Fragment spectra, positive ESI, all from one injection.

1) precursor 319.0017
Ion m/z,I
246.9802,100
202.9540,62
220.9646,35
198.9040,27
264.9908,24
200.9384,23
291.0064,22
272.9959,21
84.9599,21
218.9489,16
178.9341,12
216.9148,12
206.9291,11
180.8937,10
Likely inorganic or metal-containing ion. This scan alone may not settle the call. CE 40.

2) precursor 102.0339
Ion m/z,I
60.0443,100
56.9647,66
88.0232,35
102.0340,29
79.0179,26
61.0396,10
No annotation. CE 20.

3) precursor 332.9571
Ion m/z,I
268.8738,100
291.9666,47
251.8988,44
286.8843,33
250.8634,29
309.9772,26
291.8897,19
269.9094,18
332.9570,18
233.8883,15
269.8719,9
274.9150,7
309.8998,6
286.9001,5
Likely inorganic or metal-containing ion. CE 15.

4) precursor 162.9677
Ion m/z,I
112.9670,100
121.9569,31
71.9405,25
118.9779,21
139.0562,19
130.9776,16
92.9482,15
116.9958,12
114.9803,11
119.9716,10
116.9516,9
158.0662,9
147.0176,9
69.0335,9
Likely inorganic or metal-containing ion. CE 20.

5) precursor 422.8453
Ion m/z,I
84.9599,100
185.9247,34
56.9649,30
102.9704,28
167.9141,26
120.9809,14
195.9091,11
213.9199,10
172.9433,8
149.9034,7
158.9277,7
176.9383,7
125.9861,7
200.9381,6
Likely inorganic or metal-containing ion. CE 80.

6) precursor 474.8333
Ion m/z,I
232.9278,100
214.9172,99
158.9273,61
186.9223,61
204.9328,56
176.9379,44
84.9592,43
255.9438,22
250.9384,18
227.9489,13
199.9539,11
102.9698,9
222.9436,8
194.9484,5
Likely inorganic or metal-containing ion. CE 50.

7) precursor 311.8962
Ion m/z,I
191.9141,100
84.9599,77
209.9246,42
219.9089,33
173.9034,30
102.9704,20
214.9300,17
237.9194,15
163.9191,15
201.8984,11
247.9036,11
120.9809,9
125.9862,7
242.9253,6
Likely inorganic or metal-containing ion. CE 40.

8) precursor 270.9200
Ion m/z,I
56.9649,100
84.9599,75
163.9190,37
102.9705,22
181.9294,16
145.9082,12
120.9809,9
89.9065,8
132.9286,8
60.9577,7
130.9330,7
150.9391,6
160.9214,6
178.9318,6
Likely inorganic or metal-containing ion. CE 80.

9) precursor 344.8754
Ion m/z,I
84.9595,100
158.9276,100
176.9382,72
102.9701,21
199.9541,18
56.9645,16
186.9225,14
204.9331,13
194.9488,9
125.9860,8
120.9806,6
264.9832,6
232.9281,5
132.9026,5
Likely inorganic or metal-containing ion. CE 50.

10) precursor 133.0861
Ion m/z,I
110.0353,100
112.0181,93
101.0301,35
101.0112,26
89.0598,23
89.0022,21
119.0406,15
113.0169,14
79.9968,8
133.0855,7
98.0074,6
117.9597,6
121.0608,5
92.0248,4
Ion C6H13O3+, likely [M+H]+ of C6H12O3; structure open. Some main peaks are unassigned, so the spectrum may be mixed. CE 10.

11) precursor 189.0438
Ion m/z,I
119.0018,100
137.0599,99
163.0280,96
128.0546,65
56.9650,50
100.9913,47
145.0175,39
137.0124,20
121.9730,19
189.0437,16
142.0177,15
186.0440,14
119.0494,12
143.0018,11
Likely calcium adduct ion: CaC6H13O4+. CE 20.

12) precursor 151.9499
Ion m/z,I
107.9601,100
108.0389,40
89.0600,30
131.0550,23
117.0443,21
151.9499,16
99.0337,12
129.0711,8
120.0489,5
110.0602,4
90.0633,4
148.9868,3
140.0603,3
Neutral losses: CO2 to 107.9601. CE 10.

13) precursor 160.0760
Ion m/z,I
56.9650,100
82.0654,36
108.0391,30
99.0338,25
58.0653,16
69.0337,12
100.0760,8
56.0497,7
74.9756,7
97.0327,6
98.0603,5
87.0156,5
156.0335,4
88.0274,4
Small ions: 82.0654 C5H8N+. CE 60.

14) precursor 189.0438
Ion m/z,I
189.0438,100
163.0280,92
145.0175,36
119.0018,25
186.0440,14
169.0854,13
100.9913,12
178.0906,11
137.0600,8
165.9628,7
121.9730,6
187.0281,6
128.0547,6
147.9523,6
Likely calcium adduct ion: CaC6H13O4+. CE 10.

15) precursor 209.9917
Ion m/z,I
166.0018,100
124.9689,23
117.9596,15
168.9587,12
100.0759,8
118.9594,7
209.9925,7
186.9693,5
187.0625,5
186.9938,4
Neutral losses: CO2 to 166.0018. CE 20.

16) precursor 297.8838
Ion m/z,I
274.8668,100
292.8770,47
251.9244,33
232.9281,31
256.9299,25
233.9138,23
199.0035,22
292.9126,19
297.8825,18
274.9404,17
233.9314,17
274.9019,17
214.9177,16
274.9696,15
Likely inorganic or metal-containing ion. CE 10.

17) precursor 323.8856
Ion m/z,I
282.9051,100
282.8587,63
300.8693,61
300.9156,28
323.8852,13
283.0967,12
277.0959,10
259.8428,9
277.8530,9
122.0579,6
Likely inorganic or metal-containing ion. CE 10.

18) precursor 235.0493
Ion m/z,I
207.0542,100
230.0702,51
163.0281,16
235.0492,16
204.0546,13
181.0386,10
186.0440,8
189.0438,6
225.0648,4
Likely metal adduct ion. CE 20.

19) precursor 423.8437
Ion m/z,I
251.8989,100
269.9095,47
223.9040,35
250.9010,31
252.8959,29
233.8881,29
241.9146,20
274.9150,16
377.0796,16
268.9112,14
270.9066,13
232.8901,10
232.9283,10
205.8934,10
Likely inorganic or metal-containing ion. CE 30.

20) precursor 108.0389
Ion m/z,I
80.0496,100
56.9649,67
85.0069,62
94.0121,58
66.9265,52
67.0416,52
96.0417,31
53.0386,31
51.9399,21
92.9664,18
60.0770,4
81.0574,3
No annotation. CE 20.

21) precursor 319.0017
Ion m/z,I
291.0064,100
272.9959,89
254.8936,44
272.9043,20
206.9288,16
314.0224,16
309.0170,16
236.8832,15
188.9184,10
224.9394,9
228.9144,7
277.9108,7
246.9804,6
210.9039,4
Likely inorganic or metal-containing ion. This scan alone may not settle the call. CE 20.

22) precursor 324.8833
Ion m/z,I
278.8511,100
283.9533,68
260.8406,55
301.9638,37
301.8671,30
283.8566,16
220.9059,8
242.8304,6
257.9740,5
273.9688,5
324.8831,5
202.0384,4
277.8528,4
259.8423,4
Likely inorganic or metal-containing ion. CE 20.

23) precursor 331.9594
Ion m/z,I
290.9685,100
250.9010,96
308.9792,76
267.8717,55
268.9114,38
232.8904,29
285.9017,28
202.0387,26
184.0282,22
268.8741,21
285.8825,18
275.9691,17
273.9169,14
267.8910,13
Likely inorganic or metal-containing ion. CE 20.

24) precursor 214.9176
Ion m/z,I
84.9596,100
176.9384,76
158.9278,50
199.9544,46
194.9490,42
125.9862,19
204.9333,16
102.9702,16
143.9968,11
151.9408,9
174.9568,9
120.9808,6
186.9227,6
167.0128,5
Likely inorganic or metal-containing ion. CE 25.

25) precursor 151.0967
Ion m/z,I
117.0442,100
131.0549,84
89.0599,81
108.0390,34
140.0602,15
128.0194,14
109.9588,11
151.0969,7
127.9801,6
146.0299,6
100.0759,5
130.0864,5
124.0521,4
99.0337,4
Ion C6H15O4+, likely [M+H]+ of C6H14O4; structure open. Some main peaks are unassigned, so the spectrum may be mixed. CE 15.

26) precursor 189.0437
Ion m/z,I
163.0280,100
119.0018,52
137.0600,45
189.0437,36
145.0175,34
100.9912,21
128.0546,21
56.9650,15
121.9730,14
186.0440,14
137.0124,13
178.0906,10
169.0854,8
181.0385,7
Likely calcium adduct ion: CaC6H13O4+. CE 15.

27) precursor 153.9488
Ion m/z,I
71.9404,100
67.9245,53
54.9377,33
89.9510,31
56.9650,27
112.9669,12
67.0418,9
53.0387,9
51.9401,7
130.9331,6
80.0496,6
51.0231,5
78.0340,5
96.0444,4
Likely inorganic or metal-containing ion. CE 80.

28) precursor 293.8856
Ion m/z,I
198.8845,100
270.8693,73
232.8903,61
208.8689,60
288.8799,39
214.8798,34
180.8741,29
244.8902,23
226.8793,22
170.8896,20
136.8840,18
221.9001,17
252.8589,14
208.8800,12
Likely inorganic or metal-containing ion. CE 25.

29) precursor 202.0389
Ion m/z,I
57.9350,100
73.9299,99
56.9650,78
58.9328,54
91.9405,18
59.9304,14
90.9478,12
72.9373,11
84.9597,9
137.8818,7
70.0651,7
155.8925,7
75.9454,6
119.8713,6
Likely inorganic or metal-containing ion. CE 80.

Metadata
Species named by the depositors: Homo sapiens
Data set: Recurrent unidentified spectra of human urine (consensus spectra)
